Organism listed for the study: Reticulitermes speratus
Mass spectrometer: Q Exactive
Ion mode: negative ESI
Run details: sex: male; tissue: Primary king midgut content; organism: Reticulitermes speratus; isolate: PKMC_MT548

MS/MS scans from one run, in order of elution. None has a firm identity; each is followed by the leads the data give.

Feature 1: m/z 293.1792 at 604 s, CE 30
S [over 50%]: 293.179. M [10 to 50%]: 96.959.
Likely formula C14H30O4S ([M-H]-, ion C14H29O4S-).

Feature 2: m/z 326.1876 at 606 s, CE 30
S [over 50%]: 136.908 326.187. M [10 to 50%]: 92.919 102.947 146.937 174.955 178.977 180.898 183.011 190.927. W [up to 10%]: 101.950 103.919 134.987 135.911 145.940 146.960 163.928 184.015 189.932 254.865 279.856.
Ion formula probably C18H29O3S-. The selected precursor is its M+1 isotope peak.

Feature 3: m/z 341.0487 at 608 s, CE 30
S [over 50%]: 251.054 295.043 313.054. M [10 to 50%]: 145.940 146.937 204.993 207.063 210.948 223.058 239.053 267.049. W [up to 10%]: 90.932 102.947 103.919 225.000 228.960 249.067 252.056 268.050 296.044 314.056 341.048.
Mass differences fit CO to 313.054, CH2O2 to 295.043, C2H2O3 to 267.049. Candidate ion formulas, none certain: C10H17N2O7S2-, score 0.52. Assuming C10H17N2O7S2-: fragments: 313.054 C9H17N2O6S2-, 295.043 C9H15N2O5S2-, 267.049 C8H15N2O4S2-, 251.054 C8H15N2O3S2-, 239.053 C7H15N2O3S2-, 228.960 C3H5N2O6S2-, 204.993 C5H5N2O5S-. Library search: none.

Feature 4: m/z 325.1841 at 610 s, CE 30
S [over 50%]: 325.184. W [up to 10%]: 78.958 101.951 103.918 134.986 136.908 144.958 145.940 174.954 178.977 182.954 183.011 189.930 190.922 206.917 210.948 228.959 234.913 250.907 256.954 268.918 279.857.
Ion formula probably C18H29O3S-.

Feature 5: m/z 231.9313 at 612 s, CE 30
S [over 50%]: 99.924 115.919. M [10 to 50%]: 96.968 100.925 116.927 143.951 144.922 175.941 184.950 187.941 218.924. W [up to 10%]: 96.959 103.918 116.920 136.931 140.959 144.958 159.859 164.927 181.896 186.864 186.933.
Likely inorganic or metal-containing ion. Estimated probability 0.80.

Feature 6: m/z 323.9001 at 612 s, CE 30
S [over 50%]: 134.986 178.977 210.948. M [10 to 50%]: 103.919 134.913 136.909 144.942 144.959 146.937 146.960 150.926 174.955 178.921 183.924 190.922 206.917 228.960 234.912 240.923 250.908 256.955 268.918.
Likely inorganic or metal-containing ion. Estimated probability 0.80.

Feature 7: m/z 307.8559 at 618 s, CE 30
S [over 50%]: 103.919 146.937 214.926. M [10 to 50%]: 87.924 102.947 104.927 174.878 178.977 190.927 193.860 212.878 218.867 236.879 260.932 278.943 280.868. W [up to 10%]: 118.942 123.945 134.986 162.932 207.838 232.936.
Likely inorganic or metal-containing ion. Estimated probability 0.80.

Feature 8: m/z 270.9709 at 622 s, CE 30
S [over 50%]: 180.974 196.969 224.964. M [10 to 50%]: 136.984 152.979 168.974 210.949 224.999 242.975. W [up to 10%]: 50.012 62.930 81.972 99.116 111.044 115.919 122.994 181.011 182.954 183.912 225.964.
Likely inorganic or metal-containing ion. Estimated probability 0.80.

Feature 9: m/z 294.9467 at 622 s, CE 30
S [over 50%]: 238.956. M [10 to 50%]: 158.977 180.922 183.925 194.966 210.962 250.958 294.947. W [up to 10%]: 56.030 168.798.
Likely inorganic or metal-containing ion. Estimated probability 0.80.

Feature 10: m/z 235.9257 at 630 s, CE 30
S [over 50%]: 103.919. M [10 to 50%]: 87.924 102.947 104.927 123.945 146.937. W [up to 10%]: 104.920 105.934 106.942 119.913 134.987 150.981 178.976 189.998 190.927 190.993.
Likely inorganic or metal-containing ion. Estimated probability 0.80.

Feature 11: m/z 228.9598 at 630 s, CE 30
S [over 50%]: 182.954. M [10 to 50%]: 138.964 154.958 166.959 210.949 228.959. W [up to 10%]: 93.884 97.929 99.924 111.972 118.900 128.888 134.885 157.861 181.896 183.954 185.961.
Likely inorganic or metal-containing ion. Estimated probability 0.80.

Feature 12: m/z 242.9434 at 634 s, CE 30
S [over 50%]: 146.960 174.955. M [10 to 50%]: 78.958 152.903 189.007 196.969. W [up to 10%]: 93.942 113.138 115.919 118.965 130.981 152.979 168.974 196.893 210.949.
Likely inorganic or metal-containing ion. Estimated probability 0.80.

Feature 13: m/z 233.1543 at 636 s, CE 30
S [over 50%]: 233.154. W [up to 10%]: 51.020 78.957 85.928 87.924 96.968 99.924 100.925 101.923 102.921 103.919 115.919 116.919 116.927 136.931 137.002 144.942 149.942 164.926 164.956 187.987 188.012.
Likely inorganic or metal-containing ion. Estimated probability 0.80.

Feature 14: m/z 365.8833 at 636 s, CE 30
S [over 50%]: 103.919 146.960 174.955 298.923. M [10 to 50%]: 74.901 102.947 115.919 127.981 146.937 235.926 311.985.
Likely inorganic or metal-containing ion. Estimated probability 0.80.

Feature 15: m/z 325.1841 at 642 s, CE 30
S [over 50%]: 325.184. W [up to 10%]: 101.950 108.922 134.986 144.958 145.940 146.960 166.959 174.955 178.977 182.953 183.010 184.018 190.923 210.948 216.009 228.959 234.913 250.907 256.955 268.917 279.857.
Ion formula probably C18H29O3S-.
